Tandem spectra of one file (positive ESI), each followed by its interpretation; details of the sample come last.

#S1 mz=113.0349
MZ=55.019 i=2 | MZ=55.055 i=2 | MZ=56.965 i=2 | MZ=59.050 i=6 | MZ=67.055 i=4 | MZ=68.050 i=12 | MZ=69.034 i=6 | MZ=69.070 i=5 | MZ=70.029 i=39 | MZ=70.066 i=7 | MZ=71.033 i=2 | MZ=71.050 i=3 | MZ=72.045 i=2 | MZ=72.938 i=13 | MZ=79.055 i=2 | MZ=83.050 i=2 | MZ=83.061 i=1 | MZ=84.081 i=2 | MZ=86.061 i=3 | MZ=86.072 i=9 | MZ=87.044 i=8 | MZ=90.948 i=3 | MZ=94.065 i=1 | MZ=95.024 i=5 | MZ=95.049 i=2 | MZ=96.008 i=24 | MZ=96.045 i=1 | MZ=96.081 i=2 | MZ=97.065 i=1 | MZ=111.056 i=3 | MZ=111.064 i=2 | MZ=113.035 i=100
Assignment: Tentatively Uracil, O=c1cc[nH]c(=O)[nH]1 (C4H4N2O2, [M+H]+). tR 1.7 min.

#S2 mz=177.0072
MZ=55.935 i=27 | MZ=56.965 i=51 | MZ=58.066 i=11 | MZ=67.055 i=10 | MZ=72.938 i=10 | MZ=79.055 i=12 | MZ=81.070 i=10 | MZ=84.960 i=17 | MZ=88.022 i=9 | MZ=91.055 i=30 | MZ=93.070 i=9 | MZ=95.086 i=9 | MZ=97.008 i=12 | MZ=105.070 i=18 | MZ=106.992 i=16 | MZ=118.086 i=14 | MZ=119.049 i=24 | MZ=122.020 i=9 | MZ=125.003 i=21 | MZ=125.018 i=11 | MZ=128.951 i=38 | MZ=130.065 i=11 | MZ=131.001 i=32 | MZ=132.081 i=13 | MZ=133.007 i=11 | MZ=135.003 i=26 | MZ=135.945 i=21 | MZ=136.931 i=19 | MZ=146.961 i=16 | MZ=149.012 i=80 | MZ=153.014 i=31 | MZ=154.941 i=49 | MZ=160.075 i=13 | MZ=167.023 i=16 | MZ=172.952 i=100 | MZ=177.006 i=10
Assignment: Likely iron adduct ion: FeC2H9N4O2+. Estimated probability 0.94. tR 1.7 min.

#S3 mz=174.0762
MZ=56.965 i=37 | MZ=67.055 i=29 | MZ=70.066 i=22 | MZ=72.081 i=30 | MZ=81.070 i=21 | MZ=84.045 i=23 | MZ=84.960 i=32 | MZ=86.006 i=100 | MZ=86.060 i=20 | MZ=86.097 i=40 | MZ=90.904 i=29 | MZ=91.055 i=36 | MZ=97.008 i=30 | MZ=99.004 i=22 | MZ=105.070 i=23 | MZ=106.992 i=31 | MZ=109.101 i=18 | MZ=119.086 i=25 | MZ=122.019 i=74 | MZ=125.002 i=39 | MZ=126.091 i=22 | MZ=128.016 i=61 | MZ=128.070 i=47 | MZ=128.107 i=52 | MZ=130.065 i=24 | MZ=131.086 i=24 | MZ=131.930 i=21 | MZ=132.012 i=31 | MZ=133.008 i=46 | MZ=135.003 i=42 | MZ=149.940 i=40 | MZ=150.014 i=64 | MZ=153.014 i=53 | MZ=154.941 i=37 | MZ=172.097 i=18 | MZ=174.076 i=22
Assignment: Tentative composition C7H12NO4+. A better scan would help confirm this. Much of the strong signal is not assigned to this ion. tR 1.7 min.

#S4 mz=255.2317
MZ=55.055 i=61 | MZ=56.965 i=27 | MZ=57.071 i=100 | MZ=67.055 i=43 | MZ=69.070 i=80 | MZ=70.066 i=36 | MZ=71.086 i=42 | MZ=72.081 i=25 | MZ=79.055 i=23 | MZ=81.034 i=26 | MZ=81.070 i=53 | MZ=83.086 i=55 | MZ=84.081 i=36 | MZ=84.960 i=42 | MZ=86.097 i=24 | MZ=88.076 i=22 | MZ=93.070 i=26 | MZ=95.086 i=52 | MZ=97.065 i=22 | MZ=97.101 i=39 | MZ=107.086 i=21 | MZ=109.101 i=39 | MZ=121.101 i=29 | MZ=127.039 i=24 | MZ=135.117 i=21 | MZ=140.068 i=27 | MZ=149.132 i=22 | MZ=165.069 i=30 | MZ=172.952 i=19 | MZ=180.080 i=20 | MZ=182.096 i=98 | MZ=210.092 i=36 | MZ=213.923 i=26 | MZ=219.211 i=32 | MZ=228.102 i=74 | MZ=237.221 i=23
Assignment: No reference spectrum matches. No confident formula. Neutral losses: H2O to 237.221, 2 H2O to 219.211. Small ions: 109.101 C8H13+, 97.101 C7H13+, 97.065 C6H9O+, 95.086 C7H11+, 83.086 C6H11+, 81.070 C6H9+, 71.086 C5H11+, 69.070 C5H9+, 67.055 C5H7+, 57.071 C4H9+, 55.055 C4H7+. tR 1.7 min.

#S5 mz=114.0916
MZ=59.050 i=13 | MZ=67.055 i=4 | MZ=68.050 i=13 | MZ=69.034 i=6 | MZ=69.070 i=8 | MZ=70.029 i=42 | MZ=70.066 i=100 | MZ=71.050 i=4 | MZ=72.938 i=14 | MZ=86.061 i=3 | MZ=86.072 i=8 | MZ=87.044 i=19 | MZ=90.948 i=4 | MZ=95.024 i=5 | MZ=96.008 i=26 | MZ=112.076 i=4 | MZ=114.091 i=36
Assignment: Likely formula C6H11NO ([M+H]+, ion C6H12NO+). Estimated probability 0.86. tR 1.7 min.
Peaks:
m/z 59.050 C3H7O+ loss of C3H5N
m/z 68.050 C4H6N+ loss of C2H6O
m/z 69.034 C4H5O+ loss of C2H7N
m/z 69.070 C5H9+ loss of CH3NO
m/z 70.029 C3H4NO+ loss of C3H8
m/z 70.066 C4H8N+ loss of C2H4O
m/z 71.050 C4H7O+ loss of C2H5N
m/z 114.091 precursor
Structure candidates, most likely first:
Aminocaproic acid, NCCCCCC(=O)O as [M+H-H2O]+ 7%
2,4,5-trimethyl-2,5-dihydro-1,3-oxazole, CC1=NC(C)OC1C as [M+H]+ 4%
2-[[(1E)-buta-1,3-dienyl]amino]ethanol, C=CC=CNCCO as [M+H]+ 3%
something else 86%

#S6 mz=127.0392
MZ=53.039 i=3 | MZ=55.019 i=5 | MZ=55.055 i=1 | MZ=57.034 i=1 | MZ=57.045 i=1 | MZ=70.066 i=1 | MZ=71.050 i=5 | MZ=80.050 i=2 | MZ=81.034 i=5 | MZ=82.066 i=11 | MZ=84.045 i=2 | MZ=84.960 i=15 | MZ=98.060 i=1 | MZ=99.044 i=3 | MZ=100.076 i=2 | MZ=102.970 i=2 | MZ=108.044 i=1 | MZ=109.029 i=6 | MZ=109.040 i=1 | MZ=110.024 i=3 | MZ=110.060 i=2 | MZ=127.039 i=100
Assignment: Tentative composition C6H7O3+. A better scan would help confirm this. tR 1.7 min.

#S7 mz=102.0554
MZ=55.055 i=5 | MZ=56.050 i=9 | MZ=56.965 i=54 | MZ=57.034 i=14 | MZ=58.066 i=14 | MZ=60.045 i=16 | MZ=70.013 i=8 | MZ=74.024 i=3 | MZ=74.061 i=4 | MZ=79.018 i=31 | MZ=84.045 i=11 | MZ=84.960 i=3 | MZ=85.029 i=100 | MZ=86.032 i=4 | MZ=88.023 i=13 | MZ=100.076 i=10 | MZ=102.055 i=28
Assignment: Likely formula C4H7NO2 ([M+H]+, ion C4H8NO2+). Estimated probability 0.72. tR 1.8 min.
Peaks:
m/z 56.050 C3H6N+ loss of CH2O2
m/z 57.034 C3H5O+ loss of CH3NO
m/z 58.066 C3H8N+ loss of CO2
m/z 60.045 C2H6NO+ loss of C2H2O
m/z 84.045 C4H6NO+ loss of H2O
m/z 85.029 C4H5O2+ loss of NH3
m/z 102.055 precursor
Structure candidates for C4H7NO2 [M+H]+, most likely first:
Acetoacetamide, CC(=O)CC(N)=O 24%
something else 76%

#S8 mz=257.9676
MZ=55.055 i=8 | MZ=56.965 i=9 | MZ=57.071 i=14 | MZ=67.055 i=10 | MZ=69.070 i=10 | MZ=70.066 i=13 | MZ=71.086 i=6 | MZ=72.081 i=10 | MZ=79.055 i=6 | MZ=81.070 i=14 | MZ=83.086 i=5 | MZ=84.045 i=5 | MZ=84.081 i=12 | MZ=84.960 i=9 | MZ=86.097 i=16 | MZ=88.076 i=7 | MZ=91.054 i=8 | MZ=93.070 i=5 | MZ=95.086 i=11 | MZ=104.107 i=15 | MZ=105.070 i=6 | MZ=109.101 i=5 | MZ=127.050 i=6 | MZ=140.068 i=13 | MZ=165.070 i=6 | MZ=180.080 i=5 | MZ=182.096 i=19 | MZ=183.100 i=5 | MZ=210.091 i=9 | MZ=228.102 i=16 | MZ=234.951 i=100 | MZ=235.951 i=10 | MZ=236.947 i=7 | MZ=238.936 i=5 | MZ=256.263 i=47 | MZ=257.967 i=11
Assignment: Reads as inorganic or metal-containing ion. A better scan would help confirm this. Estimated probability 0.78. tR 1.8 min.

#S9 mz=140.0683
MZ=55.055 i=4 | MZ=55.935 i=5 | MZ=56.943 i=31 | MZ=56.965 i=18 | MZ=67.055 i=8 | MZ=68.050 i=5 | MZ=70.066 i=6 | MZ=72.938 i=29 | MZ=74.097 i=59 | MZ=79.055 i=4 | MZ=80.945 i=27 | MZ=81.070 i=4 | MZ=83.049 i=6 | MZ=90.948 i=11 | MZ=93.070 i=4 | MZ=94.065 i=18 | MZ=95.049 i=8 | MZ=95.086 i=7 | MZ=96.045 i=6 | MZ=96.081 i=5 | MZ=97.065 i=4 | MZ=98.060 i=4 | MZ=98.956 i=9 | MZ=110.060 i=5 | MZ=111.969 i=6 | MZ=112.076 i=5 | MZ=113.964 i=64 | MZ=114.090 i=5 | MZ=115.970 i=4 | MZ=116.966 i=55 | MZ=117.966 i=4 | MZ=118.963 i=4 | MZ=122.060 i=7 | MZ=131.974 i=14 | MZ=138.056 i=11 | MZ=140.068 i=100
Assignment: Reads as inorganic or metal-containing ion. A better scan would help confirm this. Estimated probability 0.78. tR 1.8 min.

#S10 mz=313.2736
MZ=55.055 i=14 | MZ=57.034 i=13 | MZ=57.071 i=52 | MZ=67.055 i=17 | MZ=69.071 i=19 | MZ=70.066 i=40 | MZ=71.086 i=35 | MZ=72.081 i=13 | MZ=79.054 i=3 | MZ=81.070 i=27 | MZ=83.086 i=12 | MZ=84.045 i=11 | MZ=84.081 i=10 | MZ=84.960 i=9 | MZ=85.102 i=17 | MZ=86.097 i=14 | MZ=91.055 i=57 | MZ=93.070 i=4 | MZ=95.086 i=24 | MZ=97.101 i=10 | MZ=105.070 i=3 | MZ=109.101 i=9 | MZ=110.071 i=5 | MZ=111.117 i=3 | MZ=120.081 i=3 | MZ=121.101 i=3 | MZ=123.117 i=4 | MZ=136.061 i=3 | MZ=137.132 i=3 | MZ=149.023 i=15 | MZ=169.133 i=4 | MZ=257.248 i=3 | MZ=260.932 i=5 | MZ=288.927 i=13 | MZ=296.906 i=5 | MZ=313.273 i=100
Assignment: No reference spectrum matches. No confident formula. Small ions: 123.117 C9H15+, 110.071 C5H8N3+, 109.101 C8H13+, 105.070 C8H9+, 97.101 C7H13+, 95.086 C7H11+, 93.070 C7H9+, 91.055 C7H7+, 86.097 C5H12N+, 85.102 C6H13+, 84.081 C5H10N+, 84.045 C4H6NO+, 83.086 C6H11+, 81.070 C6H9+, 79.054 C6H7+, 72.081 C4H10N+, 71.086 C5H11+, 70.066 C4H8N+, 69.071 C5H9+, 67.055 C5H7+, 57.071 C4H9+, 57.034 C3H5O+, 55.055 C4H7+. tR 1.8 min.

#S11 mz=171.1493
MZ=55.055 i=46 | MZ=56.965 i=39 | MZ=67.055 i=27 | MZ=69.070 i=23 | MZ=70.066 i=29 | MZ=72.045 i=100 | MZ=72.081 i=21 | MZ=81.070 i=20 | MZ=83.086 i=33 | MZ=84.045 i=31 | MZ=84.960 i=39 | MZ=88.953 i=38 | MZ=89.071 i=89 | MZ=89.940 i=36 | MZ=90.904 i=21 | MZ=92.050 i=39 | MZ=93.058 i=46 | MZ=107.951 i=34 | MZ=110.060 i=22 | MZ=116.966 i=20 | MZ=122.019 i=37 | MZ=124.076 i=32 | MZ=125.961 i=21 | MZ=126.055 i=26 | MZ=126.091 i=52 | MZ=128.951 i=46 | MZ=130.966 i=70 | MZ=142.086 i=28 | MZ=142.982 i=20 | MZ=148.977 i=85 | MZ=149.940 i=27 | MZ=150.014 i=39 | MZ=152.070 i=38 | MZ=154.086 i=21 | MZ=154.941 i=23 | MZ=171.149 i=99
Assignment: Tentative composition C9H19N2O+. tR 1.8 min.

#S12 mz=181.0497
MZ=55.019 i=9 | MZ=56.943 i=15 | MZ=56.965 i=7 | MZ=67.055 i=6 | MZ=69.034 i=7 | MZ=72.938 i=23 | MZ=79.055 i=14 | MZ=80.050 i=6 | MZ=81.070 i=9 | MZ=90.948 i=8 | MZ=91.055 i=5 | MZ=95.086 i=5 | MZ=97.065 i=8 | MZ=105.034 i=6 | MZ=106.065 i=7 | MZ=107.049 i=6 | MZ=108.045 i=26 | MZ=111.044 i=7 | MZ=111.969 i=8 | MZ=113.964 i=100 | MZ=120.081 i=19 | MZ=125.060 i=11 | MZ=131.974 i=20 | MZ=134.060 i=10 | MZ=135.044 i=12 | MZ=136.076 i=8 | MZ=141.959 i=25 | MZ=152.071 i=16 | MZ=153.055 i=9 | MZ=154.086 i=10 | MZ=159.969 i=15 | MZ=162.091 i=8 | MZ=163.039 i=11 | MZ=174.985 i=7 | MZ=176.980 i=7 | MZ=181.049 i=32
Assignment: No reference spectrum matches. No confident formula. Neutral losses: H2O to 163.039, CH2O2 to 135.044. Small ions: 153.055 C8H9O3+, 111.044 C6H7O2+, 108.045 C6H6NO+, 107.049 C7H7O+, 91.055 C7H7+, 79.055 C6H7+, 69.034 C4H5O+, 67.055 C5H7+, 55.019 C3H3O+. tR 1.8 min.

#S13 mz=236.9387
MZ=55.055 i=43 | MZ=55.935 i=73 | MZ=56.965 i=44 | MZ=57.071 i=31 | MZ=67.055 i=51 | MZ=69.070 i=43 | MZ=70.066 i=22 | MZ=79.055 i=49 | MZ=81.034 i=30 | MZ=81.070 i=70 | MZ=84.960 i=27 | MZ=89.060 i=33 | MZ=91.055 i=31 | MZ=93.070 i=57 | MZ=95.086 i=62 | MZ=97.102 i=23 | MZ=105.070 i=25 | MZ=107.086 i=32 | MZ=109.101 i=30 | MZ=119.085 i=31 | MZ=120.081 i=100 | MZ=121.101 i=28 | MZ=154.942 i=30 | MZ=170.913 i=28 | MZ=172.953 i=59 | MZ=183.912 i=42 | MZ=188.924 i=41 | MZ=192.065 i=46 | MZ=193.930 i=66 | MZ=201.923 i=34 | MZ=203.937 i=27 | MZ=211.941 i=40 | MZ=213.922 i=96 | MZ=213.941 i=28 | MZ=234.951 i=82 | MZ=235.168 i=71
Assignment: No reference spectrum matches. No confident formula. tR 1.8 min.

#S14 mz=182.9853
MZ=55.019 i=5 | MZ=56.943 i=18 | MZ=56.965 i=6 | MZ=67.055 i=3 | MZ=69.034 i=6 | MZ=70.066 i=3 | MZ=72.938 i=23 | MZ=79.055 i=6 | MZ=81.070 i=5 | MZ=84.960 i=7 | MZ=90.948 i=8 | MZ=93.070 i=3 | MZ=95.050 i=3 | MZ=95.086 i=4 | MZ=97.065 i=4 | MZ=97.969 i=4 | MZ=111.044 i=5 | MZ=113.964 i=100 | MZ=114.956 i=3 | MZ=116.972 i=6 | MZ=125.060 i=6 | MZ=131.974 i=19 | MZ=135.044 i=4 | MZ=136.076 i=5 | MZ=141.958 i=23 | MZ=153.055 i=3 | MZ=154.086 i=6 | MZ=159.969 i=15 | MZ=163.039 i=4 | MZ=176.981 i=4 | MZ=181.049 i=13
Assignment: Likely iron adduct ion: FeC5H7N2O2+. Estimated probability 0.76. tR 1.8 min.

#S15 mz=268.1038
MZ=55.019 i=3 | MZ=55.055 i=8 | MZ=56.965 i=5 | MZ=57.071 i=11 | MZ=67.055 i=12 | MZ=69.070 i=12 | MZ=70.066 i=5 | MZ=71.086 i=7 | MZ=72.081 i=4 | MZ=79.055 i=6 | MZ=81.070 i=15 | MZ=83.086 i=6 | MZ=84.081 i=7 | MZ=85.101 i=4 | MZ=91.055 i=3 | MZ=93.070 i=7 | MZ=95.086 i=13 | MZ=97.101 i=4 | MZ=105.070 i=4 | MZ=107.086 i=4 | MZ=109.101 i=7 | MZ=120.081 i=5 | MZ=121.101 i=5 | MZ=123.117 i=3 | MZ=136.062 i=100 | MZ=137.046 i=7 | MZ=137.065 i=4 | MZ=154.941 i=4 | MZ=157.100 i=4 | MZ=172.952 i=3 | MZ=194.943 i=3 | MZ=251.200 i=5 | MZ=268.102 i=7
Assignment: Tentatively Adenosine, Nc1ncnc2c1ncn2C1OC(CO)C(O)C1O or a related isomer (C10H13N5O4, [M+H]+). Estimated probability 0.52. tR 1.8 min.
Peaks:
m/z 55.055 C4H7+
m/z 57.071 C4H9+
m/z 67.055 C5H7+
m/z 69.070 C5H9+ loss of C5H5N5O4
m/z 70.066 C4H8N+ loss of C6H6N4O4
m/z 71.086 C5H11+ loss of C5H3N5O4
m/z 72.081 C4H10N+ loss of C6H4N4O4
m/z 79.055 C6H7+ loss of C4H7N5O4
m/z 81.070 C6H9+ loss of C4H5N5O4
m/z 83.086 C6H11+ loss of C4H3N5O4
m/z 84.081 C5H10N+ loss of C5H4N4O4
m/z 93.070 C7H9+ loss of C3H5N5O4
m/z 95.086 C7H11+ loss of C3H3N5O4
m/z 120.081 C8H10N+ loss of C2H4N4O4
m/z 136.062 C5H6N5+ loss of C5H8O4
m/z 137.046 C5H5N4O+ loss of C5H9NO3
m/z 268.102 precursor
Structure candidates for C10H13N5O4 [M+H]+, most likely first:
Adenosine, Nc1ncnc2c1ncn2C1OC(CO)C(O)C1O 11%
something else 89%

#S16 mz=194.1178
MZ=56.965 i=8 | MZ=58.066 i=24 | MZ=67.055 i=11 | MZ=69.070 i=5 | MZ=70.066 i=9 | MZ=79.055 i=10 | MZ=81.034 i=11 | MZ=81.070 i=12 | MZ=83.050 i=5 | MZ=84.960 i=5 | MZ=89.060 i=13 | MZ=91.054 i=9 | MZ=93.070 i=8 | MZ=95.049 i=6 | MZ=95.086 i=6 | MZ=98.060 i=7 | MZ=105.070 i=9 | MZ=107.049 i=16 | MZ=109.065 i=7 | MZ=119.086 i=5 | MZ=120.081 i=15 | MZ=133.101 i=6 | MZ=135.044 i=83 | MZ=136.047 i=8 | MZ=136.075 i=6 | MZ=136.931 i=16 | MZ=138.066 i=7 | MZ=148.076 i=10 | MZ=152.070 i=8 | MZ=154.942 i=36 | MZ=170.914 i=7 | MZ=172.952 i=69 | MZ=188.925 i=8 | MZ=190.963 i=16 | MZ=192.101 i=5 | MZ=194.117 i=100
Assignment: Likely formula C11H15NO2 ([M+H]+, ion C11H16NO2+). Estimated probability 0.77. tR 1.8 min.
Peaks:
m/z 58.066 C3H8N+ loss of C8H8O2
m/z 67.055 C5H7+ loss of C6H9NO2
m/z 69.070 C5H9+ loss of C6H7NO2
m/z 70.066 C4H8N+ loss of C7H8O2
m/z 79.055 C6H7+ loss of C5H9NO2
m/z 81.034 C5H5O+ loss of C6H11NO
m/z 81.070 C6H9+ loss of C5H7NO2
m/z 83.050 C5H7O+ loss of C6H9NO
m/z 91.054 C7H7+ loss of C4H9NO2
m/z 93.070 C7H9+ loss of C4H7NO2
m/z 95.049 C6H7O+ loss of C5H9NO
m/z 95.086 C7H11+ loss of C4H5NO2
m/z 98.060 C5H8NO+ loss of C6H8O
m/z 105.070 C8H9+ loss of C3H7NO2
m/z 107.049 C7H7O+ loss of C4H9NO
m/z 109.065 C7H9O+ loss of C4H7NO
m/z 119.086 C9H11+ loss of C2H5NO2
m/z 120.081 C8H10N+ loss of C3H6O2
m/z 133.101 C10H13+ loss of CH3NO2
m/z 135.044 C8H7O2+ loss of C3H9N
m/z 136.075 C8H10NO+ loss of C3H6O
m/z 148.076 C9H10NO+ loss of C2H6O
m/z 152.070 C8H10NO2+ loss of C3H6
m/z 194.117 precursor

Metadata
Species: Mus musculus
Acquired on: Q Exactive Plus
Strain: C3H/HeJ
Health: acute Chagas disease
Treatment: infected, carnitine
Method: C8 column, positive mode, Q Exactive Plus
Material: oesophagus
Time: 17 days after infection
Dataset: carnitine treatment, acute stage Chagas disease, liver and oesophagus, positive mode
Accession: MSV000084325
